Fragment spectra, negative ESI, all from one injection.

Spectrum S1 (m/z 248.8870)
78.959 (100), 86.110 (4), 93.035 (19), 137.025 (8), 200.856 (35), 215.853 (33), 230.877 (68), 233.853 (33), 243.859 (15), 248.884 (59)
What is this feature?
Reads as inorganic or metal-containing ion. RT = 766 s Collision energy 40.

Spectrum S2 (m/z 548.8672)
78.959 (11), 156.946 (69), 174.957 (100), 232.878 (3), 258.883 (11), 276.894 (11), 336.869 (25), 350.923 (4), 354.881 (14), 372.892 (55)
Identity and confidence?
Reads as inorganic or metal-containing ion. RT = 767 s Collision energy 40.

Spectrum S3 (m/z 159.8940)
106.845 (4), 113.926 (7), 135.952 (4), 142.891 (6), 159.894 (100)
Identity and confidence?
Reads as inorganic or metal-containing ion. RT = 766 s Collision energy 40.

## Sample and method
Mass spectrometer: Thermo Q Exactive HF-X Orbitrap
Run type: pooled QC
Method: negative ion data-dependent MS/MS
Run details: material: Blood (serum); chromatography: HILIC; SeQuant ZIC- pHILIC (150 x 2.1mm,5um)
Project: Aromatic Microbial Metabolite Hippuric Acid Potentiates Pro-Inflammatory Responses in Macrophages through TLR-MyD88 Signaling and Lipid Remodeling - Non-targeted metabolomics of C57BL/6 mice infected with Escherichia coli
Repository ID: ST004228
